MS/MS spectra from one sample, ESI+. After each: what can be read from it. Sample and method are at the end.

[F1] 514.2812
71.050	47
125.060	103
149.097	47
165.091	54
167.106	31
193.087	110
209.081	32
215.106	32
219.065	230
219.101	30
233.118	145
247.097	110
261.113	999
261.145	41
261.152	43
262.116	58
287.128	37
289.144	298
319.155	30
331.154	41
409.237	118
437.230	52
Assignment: Best ion formula, uncertain: C29H40NO7+. Another ion of the same compound would help confirm this. Retention time: 5.9 min.
Annotated peaks: 409.237 = C26H33O4+ | 331.154 = C19H23O5+ | 289.144 = C17H21O4+ | 261.113 = C15H17O4+ | 247.097 = C14H15O4+ | 233.118 = C14H17O3+ | 219.065 = C12H11O4+ | 193.087 = C11H13O3+ | 165.091 = C10H13O2+ | 149.097 = C10H13O+ | 125.060 = C7H9O2+ | 71.050 = C4H7O+

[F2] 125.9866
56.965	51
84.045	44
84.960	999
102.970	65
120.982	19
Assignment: Reads as calcium adduct ion (CaC3H4NO2+). Retention time: 5.9 min.

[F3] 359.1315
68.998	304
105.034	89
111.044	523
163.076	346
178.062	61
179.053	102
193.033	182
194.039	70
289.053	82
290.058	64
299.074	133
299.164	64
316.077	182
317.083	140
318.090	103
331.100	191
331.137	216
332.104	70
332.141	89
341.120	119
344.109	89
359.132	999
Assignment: Best ion formula, uncertain: C20H23O4S+. Retention time: 5.9 min.
Annotated peaks: 359.132 = precursor | 344.109 = C19H20O4S+• | 341.120 = C20H21O3S+ loss of H2O | 331.137 = C19H23O3S+ loss of CO | 331.100 = C18H19O4S+ loss of C2H4 | 316.077 = C17H16O4S+• | 299.164 = C19H23O3+ loss of COS | 299.074 = C17H15O3S+ loss of C3H8O | 289.053 = C15H13O4S+ loss of C5H10 | 194.039 = C10H10O2S+• | 193.033 = C10H9O2S+ | 179.053 = C10H11OS+ | 163.076 = C10H11O2+ | 111.044 = C6H7O2+ | 105.034 = C7H5O+ | 68.998 = C3HO2+

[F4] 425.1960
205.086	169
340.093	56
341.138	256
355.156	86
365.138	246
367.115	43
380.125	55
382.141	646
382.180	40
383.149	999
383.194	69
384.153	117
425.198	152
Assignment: Best ion formula, uncertain: C25H29O6+. Retention time: 5.8 min.
Annotated peaks: 425.198 = precursor | 383.149 = C22H23O6+ loss of C3H6 | 382.141 = C22H22O6+• | 355.156 = C21H23O5+ loss of C4H6O | 341.138 = C20H21O5+ loss of C5H8O | 205.086 = C12H13O3+

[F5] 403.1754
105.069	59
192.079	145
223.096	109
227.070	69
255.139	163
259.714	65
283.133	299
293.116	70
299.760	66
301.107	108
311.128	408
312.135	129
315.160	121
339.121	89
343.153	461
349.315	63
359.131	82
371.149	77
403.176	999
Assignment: Ion C22H27O7+, likely [M+H]+ of C22H26O7; structure open. Retention time: 5.9 min.
Annotated peaks: 403.176 = precursor | 371.149 = C21H23O6+ loss of CH4O | 315.160 = C19H23O4+ loss of C3H4O3 | 312.135 = C19H20O4+• | 311.128 = C19H19O4+ loss of C3H8O3 | 301.107 = C17H17O5+ | 283.133 = C18H19O3+ | 255.139 = C17H19O2+ | 192.079 = C11H12O3+•

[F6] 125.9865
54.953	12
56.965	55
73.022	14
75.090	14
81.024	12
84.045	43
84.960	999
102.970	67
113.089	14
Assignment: Reads as calcium adduct ion (CaC3H4NO2+). Retention time: 5.8 min.

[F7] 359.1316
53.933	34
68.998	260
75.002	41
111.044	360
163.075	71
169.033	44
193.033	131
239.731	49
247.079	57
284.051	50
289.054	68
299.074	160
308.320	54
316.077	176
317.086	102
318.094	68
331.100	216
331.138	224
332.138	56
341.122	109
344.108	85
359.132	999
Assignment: Best ion formula, uncertain: C20H23O4S+. Retention time: 5.9 min.
Annotated peaks: 359.132 = precursor | 344.108 = C19H20O4S+• | 341.122 = C20H21O3S+ loss of H2O | 331.138 = C19H23O3S+ loss of CO | 331.100 = C18H19O4S+ loss of C2H4 | 318.094 = C17H18O4S+• | 316.077 = C17H16O4S+• | 299.074 = C17H15O3S+ loss of C3H8O | 289.054 = C15H13O4S+ loss of C5H10 | 284.051 = C16H12O3S+• | 247.079 = C14H15O2S+ | 193.033 = C10H9O2S+ | 169.033 = C8H9O2S+ | 163.075 = C10H11O2+ | 111.044 = C6H7O2+ | 68.998 = C3HO2+

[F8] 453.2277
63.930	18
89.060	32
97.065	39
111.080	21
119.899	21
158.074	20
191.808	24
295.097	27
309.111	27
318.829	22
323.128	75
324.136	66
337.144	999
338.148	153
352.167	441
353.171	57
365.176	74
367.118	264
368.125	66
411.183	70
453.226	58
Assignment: Ion C27H33O6+, likely [M+H]+ of C27H32O6; structure open. Retention time: 5.9 min.
Annotated peaks: 453.226 = precursor | 367.118 = C21H19O6+ loss of C6H14 | 365.176 = C23H25O4+ loss of C4H8O2 | 352.167 = C22H24O4+• | 337.144 = C21H21O4+ | 323.128 = C20H19O4+

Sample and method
Sample origin: Homo sapiens
MS platform: Q Exactive
Study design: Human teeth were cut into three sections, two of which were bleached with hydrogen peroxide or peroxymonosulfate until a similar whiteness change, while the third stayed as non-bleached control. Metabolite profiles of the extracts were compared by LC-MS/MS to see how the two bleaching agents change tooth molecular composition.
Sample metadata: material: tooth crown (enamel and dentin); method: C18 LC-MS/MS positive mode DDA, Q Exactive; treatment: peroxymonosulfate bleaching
Dataset: phase 3 300 human teeth samples
